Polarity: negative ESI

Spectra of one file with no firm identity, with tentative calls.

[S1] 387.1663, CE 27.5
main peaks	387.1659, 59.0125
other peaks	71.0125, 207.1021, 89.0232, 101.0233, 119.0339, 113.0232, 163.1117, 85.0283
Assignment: Tentative composition C18H27O9-. The call may need more than this one scan.

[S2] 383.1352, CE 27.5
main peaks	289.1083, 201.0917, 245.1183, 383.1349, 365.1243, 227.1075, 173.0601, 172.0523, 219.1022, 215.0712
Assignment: Candidate ion formulas, none certain: C19H19N4O5- (score 0.36, explains 95%). Neutral losses: H2O to 365.1243.

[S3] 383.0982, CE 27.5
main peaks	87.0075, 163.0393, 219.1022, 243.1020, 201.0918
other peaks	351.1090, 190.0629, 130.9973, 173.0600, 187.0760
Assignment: Tentative composition C17H19O10-. Estimated probability 0.80.
Peaks:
  m/z 163.0393 C9H7O3-
  m/z 173.0600 C11H9O2-
  m/z 187.0760 C12H11O2-
  m/z 190.0629 C11H10O3-•
  m/z 201.0918 C13H13O2-
  m/z 219.1022 C13H15O3-
  m/z 243.1020 C15H15O3-

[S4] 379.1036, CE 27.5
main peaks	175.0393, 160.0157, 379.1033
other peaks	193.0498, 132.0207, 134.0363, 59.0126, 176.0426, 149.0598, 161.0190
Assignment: Ion C18H19O9-, likely [M-H]- of C18H20O9; structure open. Class: Cinnamic acids and derivatives. Estimated probability 0.81.
Peaks:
  m/z 149.0598 C9H9O2-
  m/z 175.0393 C10H7O3-
  m/z 193.0498 C10H9O4-
  m/z 379.1033 precursor

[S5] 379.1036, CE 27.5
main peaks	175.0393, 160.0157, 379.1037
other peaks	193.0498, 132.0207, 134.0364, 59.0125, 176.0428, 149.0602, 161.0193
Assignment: Ion C18H19O9-, likely [M-H]- of C18H20O9; structure open. Class: Cinnamic acids and derivatives. Estimated probability 0.81.
Peaks:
  m/z 134.0364 C8H6O2-•
  m/z 149.0602 C9H9O2-
  m/z 175.0393 C10H7O3-
  m/z 193.0498 C10H9O4-
  m/z 379.1037 precursor

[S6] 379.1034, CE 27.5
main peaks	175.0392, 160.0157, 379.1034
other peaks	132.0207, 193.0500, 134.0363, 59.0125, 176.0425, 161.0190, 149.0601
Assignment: Ion C18H19O9-, likely [M-H]- of C18H20O9; structure open. Class: Cinnamic acids and derivatives. Estimated probability 0.81.
Peaks:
  m/z 134.0363 C8H6O2-•
  m/z 149.0601 C9H9O2-
  m/z 175.0392 C10H7O3-
  m/z 193.0500 C10H9O4-
  m/z 379.1034 precursor

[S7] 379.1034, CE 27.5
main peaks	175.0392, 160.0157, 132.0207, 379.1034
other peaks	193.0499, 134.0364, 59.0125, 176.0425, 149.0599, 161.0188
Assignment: Ion C18H19O9-, likely [M-H]- of C18H20O9; structure open. Class: Cinnamic acids and derivatives. Estimated probability 0.81.
Peaks:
  m/z 134.0364 C8H6O2-•
  m/z 149.0599 C9H9O2-
  m/z 175.0392 C10H7O3-
  m/z 193.0499 C10H9O4-
  m/z 379.1034 precursor

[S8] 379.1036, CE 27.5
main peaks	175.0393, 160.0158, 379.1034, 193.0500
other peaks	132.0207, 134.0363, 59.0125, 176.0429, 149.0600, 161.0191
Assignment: Ion C18H19O9-, likely [M-H]- of C18H20O9; structure open. Class: Cinnamic acids and derivatives. Estimated probability 0.81.
Peaks:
  m/z 134.0363 C8H6O2-•
  m/z 149.0600 C9H9O2-
  m/z 175.0393 C10H7O3-
  m/z 193.0500 C10H9O4-
  m/z 379.1034 precursor

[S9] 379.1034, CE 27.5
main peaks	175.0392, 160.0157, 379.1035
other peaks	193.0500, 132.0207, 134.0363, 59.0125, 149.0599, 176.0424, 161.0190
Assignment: Ion C18H19O9-, likely [M-H]- of C18H20O9; structure open. Class: Cinnamic acids and derivatives. Estimated probability 0.81.
Peaks:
  m/z 134.0363 C8H6O2-•
  m/z 149.0599 C9H9O2-
  m/z 175.0392 C10H7O3-
  m/z 193.0500 C10H9O4-
  m/z 379.1035 precursor

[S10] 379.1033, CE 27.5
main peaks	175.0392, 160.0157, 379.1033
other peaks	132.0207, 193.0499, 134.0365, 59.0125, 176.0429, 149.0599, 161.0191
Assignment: Ion C18H19O9-, likely [M-H]- of C18H20O9; structure open. Class: Cinnamic acids and derivatives. Estimated probability 0.81.
Peaks:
  m/z 134.0365 C8H6O2-•
  m/z 149.0599 C9H9O2-
  m/z 175.0392 C10H7O3-
  m/z 193.0499 C10H9O4-
  m/z 379.1033 precursor

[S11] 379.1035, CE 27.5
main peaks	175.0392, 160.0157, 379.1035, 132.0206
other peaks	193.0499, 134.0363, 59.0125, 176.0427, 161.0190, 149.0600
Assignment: Ion C18H19O9-, likely [M-H]- of C18H20O9; structure open. Class: Cinnamic acids and derivatives. Estimated probability 0.81.
Peaks:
  m/z 134.0363 C8H6O2-•
  m/z 149.0600 C9H9O2-
  m/z 175.0392 C10H7O3-
  m/z 193.0499 C10H9O4-
  m/z 379.1035 precursor

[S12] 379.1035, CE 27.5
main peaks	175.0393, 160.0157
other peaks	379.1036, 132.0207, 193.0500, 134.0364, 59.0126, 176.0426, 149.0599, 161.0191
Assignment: Ion C18H19O9-, likely [M-H]- of C18H20O9; structure open. Class: Cinnamic acids and derivatives. Estimated probability 0.81.
Peaks:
  m/z 134.0364 C8H6O2-•
  m/z 149.0599 C9H9O2-
  m/z 175.0393 C10H7O3-
  m/z 193.0500 C10H9O4-
  m/z 379.1036 precursor

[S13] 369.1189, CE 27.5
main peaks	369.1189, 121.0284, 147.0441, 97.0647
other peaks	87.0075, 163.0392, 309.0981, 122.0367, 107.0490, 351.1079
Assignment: Tentative composition C17H21O9-. The call may need more than this one scan.

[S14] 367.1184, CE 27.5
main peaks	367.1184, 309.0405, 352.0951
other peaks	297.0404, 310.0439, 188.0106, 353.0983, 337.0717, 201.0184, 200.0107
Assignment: [M-H]- of C21H20O6; a weak lead is Icaritin, COc1ccc(-c2oc3c(CC=C(C)C)c(O)cc(O)c3c(=O)c2O)cc1 or something close to it. Estimated probability 0.59.
Peaks:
  m/z 297.0404 C16H9O6- loss of C5H10
  m/z 309.0405 C17H9O6- loss of C4H10
  m/z 337.0717 C19H13O6- loss of C2H6
  m/z 352.0951 C20H16O6-•
  m/z 367.1184 precursor

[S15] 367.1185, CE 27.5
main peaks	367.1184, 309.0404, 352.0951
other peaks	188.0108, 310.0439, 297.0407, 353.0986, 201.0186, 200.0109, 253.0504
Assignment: [M-H]- of C21H20O6; a weak lead is Icaritin, COc1ccc(-c2oc3c(CC=C(C)C)c(O)cc(O)c3c(=O)c2O)cc1 or something close to it. Estimated probability 0.59.
Peaks:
  m/z 253.0504 C15H9O4-
  m/z 297.0407 C16H9O6- loss of C5H10
  m/z 309.0404 C17H9O6- loss of C4H10
  m/z 352.0951 C20H16O6-•
  m/z 367.1184 precursor

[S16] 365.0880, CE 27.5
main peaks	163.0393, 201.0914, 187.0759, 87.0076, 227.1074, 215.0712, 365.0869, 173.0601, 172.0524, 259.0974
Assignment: Tentative composition C17H17O9-. Estimated probability 0.67.
Peaks:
  m/z 163.0393 C9H7O3-
  m/z 172.0524 C11H8O2-•
  m/z 173.0601 C11H9O2-
  m/z 187.0759 C12H11O2-
  m/z 201.0914 C13H13O2-
  m/z 215.0712 C13H11O3-
  m/z 259.0974 C15H15O4-
  m/z 365.0869 precursor

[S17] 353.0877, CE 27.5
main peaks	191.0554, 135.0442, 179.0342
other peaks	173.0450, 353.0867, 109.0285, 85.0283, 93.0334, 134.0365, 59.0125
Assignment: Tentative composition C16H17O9-. The call may need more than this one scan. Estimated probability 0.63.
Possible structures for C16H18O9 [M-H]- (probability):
  Chlorogenic Acid, O=C(C=Cc1ccc(O)c(O)c1)OC1CC(O)(C(=O)O)CC(O)C1O: 0.42
  other: 0.58
Peaks:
  m/z 109.0285 C6H5O2-
  m/z 135.0442 C8H7O2-
  m/z 173.0450 C7H9O5-
  m/z 179.0342 C9H7O4-
  m/z 191.0554 C7H11O6-
  m/z 353.0867 precursor

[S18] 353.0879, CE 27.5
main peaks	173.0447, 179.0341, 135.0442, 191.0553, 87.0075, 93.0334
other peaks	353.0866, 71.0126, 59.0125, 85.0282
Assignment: Tentative composition C16H17O9-. The call may need more than this one scan. Estimated probability 0.64.
Peaks:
  m/z 135.0442 C8H7O2-
  m/z 173.0447 C7H9O5-
  m/z 179.0341 C9H7O4-
  m/z 191.0553 C7H11O6-
  m/z 353.0866 precursor

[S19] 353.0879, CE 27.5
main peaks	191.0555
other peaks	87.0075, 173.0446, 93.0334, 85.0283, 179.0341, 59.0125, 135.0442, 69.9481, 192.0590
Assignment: Tentative composition C16H17O9-. The call may need more than this one scan. Estimated probability 0.61.
Possible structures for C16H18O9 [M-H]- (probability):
  Chlorogenic Acid, O=C(C=Cc1ccc(O)c(O)c1)OC1CC(O)(C(=O)O)CC(O)C1O: 0.42
  other: 0.58
Peaks:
  m/z 135.0442 C8H7O2-
  m/z 173.0446 C7H9O5-
  m/z 179.0341 C9H7O4-
  m/z 191.0555 C7H11O6-

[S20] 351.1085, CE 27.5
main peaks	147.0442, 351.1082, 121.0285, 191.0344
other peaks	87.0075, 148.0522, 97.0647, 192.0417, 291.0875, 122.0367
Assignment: Neutral losses: C2H4O2 to 291.0875.

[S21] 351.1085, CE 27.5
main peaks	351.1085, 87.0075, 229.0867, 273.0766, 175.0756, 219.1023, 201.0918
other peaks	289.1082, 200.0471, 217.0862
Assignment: Composition C17H19O8-; not identified further. Estimated probability 1.00.
Peaks:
  m/z 175.0756 C11H11O2-
  m/z 200.0471 C12H8O3-•
  m/z 201.0918 C13H13O2-
  m/z 217.0862 C13H13O3-
  m/z 219.1023 C13H15O3-
  m/z 229.0867 C14H13O3-
  m/z 273.0766 C15H13O5- loss of C2H6O3
  m/z 289.1082 C16H17O5- loss of CH2O3
  m/z 351.1085 precursor

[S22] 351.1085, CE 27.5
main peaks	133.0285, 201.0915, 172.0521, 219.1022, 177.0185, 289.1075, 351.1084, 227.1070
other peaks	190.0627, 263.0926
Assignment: Tentative composition C17H19O8-. Estimated probability 0.60.
Peaks:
  m/z 133.0285 C8H5O2-
  m/z 172.0521 C11H8O2-•
  m/z 177.0185 C9H5O4-
  m/z 190.0627 C11H10O3-•
  m/z 201.0915 C13H13O2-
  m/z 219.1022 C13H15O3-
  m/z 227.1070 C15H15O2-
  m/z 263.0926 C14H15O5- loss of C3H4O3
  m/z 289.1075 C16H17O5- loss of CH2O3
  m/z 351.1084 precursor

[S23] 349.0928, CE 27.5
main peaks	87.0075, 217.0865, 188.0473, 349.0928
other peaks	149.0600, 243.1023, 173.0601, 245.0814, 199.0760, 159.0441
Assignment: Ion C17H17O8-, likely [M-H]- of C17H18O8; structure open. Estimated probability 0.96.
Peaks:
  m/z 149.0600 C9H9O2-
  m/z 159.0441 C10H7O2-
  m/z 173.0601 C11H9O2-
  m/z 188.0473 C11H8O3-•
  m/z 199.0760 C13H11O2-
  m/z 217.0865 C13H13O3-
  m/z 243.1023 C15H15O3-
  m/z 245.0814 C14H13O4-
  m/z 349.0928 precursor

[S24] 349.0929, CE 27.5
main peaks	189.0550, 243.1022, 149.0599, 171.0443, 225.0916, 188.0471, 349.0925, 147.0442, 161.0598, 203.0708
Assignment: Tentative composition C17H17O8-. Estimated probability 0.85.
Peaks:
  m/z 147.0442 C9H7O2-
  m/z 149.0599 C9H9O2-
  m/z 161.0598 C10H9O2-
  m/z 171.0443 C11H7O2-
  m/z 188.0471 C11H8O3-•
  m/z 189.0550 C11H9O3-
  m/z 203.0708 C12H11O3-
  m/z 225.0916 C15H13O2-
  m/z 243.1022 C15H15O3-
  m/z 349.0925 precursor

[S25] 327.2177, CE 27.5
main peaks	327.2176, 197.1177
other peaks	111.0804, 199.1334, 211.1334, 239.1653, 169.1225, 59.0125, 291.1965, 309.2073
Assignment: Ion C18H31O5-, likely [M-H]- of C18H32O5; structure open. Class: Fatty Acyls. Estimated probability 0.98.
Peaks:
  m/z 169.1225 C10H17O2-
  m/z 197.1177 C11H17O3-
  m/z 199.1334 C11H19O3-
  m/z 211.1334 C12H19O3-
  m/z 239.1653 C14H23O3- loss of C4H8O2
  m/z 291.1965 C18H27O3- loss of 2 H2O
  m/z 309.2073 C18H29O4- loss of H2O
  m/z 327.2176 precursor

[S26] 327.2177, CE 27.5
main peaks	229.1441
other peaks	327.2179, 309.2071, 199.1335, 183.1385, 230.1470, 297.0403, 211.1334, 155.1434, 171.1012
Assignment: Ion C18H31O5-, likely [M-H]- of C18H32O5; structure open. Class: Fatty Acyls. Estimated probability 0.99.
Peaks:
  m/z 155.1434 C10H19O-
  m/z 183.1385 C11H19O2-
  m/z 199.1335 C11H19O3-
  m/z 211.1334 C12H19O3-
  m/z 229.1441 C12H21O4- loss of C6H10O
  m/z 309.2071 C18H29O4- loss of H2O
  m/z 327.2179 precursor

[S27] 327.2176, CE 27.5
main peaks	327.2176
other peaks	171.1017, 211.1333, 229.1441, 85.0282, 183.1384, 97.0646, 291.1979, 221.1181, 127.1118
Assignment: Tentative composition C18H31O5-. The call may need more than this one scan. Estimated probability 0.66.
Peaks:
  m/z 171.1017 C9H15O3-
  m/z 183.1384 C11H19O2-
  m/z 211.1333 C12H19O3-
  m/z 229.1441 C12H21O4- loss of C6H10O
  m/z 327.2176 precursor

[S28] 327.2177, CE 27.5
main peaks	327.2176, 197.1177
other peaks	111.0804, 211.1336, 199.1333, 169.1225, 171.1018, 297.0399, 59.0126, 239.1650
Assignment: Ion C18H31O5-, likely [M-H]- of C18H32O5; structure open. Class: Fatty Acyls. Estimated probability 0.98.
Peaks:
  m/z 169.1225 C10H17O2-
  m/z 171.1018 C9H15O3-
  m/z 197.1177 C11H17O3-
  m/z 199.1333 C11H19O3-
  m/z 211.1336 C12H19O3-
  m/z 239.1650 C14H23O3- loss of C4H8O2
  m/z 327.2176 precursor

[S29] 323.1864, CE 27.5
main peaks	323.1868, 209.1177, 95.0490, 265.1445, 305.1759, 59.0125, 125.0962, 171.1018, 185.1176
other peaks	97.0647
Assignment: Neutral losses: H2O to 305.1759.

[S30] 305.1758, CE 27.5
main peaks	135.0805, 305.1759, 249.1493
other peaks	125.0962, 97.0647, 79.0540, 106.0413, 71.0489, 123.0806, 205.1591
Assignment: Small ions: 106.0413 C5H4N3-.
